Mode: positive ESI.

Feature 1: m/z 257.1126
69.0338 4 C4H5O+
70.0653 8 C4H8N+
81.0337 3 C5H5O+
82.0651 3 C5H8N+
84.0443 3 C4H6NO+
84.0809 9 C5H10N+
85.0284 3 C4H5O2+
86.0965 5 C5H12N+
95.0604 3 C5H7N2+
96.0443 4 C5H6NO+
97.0284 11 C5H5O2+
108.0442 3 C6H6NO+
110.0712 6
112.0392 6 C5H6NO2+
123.0552 29 C6H7N2O+
125.0707 3 C6H9N2O+
126.0549 6 C6H8NO2+
138.0550 4 C7H8NO2+
141.0656 9 C6H9N2O2+
143.0577 7
164.1071 6 C10H14NO+
196.0716 7
197.0922 3 C9H13N2O3+
210.1107 7
212.1275 14
238.1060 3
239.1024 33 C11H15N2O4+
257.1131 100 precursor
Which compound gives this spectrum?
Tentative composition C11H17N2O5+. Estimated probability 0.89. tR 0.4 min.

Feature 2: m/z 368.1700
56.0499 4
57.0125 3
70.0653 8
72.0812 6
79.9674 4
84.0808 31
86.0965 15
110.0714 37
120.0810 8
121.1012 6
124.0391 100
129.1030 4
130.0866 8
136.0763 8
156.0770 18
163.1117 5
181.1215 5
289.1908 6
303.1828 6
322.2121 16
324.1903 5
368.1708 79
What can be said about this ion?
Fragments with one fitting formula: 136.0763 C8H10NO+, 130.0866 C6H12NO2+, 124.0391 C6H6NO2+, 121.1012 C9H13+, 120.0810 C8H10N+, 110.0714 C5H8N3+, 86.0965 C5H12N+, 84.0808 C5H10N+, 72.0812 C4H10N+, 70.0653 C4H8N+. Commonly read as 110.0714 (histidine immonium), 84.0808 (lysine or pipecolate immonium), though other structures fit. tR 2.5 min.

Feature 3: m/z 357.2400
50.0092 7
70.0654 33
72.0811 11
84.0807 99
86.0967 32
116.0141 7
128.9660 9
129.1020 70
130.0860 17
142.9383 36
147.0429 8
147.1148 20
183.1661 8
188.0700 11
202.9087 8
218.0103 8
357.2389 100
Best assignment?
Fragments with one fitting formula: 130.0860 C6H12NO2+, 129.1020 C6H13N2O+, 86.0967 C5H12N+, 84.0807 C5H10N+, 72.0811 C4H10N+, 70.0654 C4H8N+. Commonly read as 86.0967 (leucine or isoleucine immonium), 84.0807 (lysine or pipecolate immonium), 70.0654 (proline immonium), though other structures fit. tR 2.9 min.

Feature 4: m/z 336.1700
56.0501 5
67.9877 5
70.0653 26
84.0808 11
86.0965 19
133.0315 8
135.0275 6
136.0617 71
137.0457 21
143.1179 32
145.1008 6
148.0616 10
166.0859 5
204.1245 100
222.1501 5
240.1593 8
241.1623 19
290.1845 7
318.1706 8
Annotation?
Fragments with one fitting formula: 148.0616 C6H6N5+, 145.1008 C11H13+, 143.1179 C7H15N2O+, 136.0617 C5H6N5+, 86.0965 C5H12N+, 84.0808 C5H10N+, 70.0653 C4H8N+. Commonly read as 136.0617 (protonated adenine), 86.0965 (leucine or isoleucine immonium), 70.0653 (proline immonium), though other structures fit. Tentative formulas, best first: C12H26N5O4S+ 0.22. tR 2.9 min.

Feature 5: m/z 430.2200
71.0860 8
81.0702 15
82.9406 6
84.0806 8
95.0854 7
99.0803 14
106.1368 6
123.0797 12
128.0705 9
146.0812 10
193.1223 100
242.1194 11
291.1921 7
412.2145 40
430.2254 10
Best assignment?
Fragments with one fitting formula: 146.0812 C6H12NO3+, 128.0705 C6H10NO2+, 99.0803 C6H11O+, 95.0854 C7H11+, 84.0806 C5H10N+, 81.0702 C6H9+, 71.0860 C5H11+. tR 3.7 min.

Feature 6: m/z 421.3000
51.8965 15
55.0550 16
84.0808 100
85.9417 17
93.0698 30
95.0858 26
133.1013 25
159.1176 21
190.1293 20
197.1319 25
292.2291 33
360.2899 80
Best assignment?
Fragments with one fitting formula: 133.1013 C10H13+, 95.0858 C7H11+, 93.0698 C7H9+, 84.0808 C5H10N+. Commonly read as 84.0808 (lysine or pipecolate immonium), though other structures fit. tR 4.2 min.

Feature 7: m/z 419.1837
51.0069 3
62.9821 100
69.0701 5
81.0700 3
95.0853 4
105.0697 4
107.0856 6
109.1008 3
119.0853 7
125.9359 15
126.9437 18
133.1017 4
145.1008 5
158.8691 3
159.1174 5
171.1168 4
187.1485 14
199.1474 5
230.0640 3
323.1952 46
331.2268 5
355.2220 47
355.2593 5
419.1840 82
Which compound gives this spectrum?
Fragments with one fitting formula: 159.1174 C12H15+, 119.0853 C9H11+, 107.0856 C8H11+. tR 5.4 min.

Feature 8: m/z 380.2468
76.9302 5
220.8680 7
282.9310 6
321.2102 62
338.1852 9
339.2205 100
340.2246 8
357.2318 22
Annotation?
No annotation. tR 6.9 min.

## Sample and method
Species: Mus musculus
Instrument: Q Exactive
Study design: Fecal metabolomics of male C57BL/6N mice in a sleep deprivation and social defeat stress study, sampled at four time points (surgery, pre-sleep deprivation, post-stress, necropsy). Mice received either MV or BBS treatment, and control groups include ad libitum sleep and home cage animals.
This injection: treatment: MV; extract: methanol-water (1:1); material: stool; sleep: sleep deprivation; strain: C57BL/6N; method: C18 reverse phase, positive mode, Q Exactive; latitude and longitude as deposited: 42.06 N, 87.67 W; time: post stress
Project: ONR Primary - Stool
MassIVE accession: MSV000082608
